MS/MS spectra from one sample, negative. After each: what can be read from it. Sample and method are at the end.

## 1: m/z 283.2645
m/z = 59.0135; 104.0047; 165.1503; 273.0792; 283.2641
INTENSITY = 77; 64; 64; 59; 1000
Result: Ion C18H35O2-, likely [M-H]- of C18H36O2; structure open. Eluted at 14.2 min. Collision energy 35.

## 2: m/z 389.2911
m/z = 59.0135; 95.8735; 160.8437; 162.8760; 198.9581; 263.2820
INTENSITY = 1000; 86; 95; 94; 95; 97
assignment = C2H3O2-; -; -; -; -; -
Result: Best ion formula, uncertain: C21H41O6-. Eluted at 14.2 min. Collision energy 35.

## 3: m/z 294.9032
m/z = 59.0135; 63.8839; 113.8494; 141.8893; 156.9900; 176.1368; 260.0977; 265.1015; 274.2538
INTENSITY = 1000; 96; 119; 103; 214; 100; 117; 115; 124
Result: Likely salt cluster ion: C4H6O8ClK2-. Eluted at 14.2 min. Collision energy 35.

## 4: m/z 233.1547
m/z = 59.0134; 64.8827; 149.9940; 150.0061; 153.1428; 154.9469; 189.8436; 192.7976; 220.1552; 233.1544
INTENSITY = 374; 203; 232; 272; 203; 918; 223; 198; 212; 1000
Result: Best ion formula, uncertain: C15H21O2-. A better scan would help confirm this. Some main peaks are unassigned, so the spectrum may be mixed. Eluted at 14.2 min. Collision energy 35.

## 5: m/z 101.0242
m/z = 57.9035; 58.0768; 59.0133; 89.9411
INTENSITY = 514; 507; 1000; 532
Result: Ion formula C4H5O3-; adduct and structure open. A better scan would help confirm this. Some main peaks are unassigned, so the spectrum may be mixed. Eluted at 14.2 min. Collision energy 35.

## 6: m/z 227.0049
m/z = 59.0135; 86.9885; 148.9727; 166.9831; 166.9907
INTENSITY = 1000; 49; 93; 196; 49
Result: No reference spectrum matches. Candidate ion formulas, none certain: C6H11O5S2- (score 0.09, explains 60%). Precursor loses C2H4O2 to 166.9831. Eluted at 14.2 min. Collision energy 35.

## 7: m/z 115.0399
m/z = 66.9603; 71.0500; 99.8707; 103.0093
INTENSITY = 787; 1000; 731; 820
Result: Ion formula C5H7O3-; adduct and structure open. A better scan would help confirm this. Some main peaks are unassigned, so the spectrum may be mixed. The spectrum may be mixed. Eluted at 14.2 min. Collision energy 35.

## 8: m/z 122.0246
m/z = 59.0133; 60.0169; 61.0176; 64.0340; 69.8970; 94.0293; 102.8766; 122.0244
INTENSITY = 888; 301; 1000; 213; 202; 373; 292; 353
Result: Ion C6H4NO2-, likely [M-H]- of C6H5NO2; structure open. Eluted at 14.2 min. Collision energy 35.

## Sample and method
Organism or sample type: Vibrio cholerae
Acquired on: Thermo Fusion Orbitrap
Method: hilic neg
Material: bacterial cells
Strain: N16961 background
Run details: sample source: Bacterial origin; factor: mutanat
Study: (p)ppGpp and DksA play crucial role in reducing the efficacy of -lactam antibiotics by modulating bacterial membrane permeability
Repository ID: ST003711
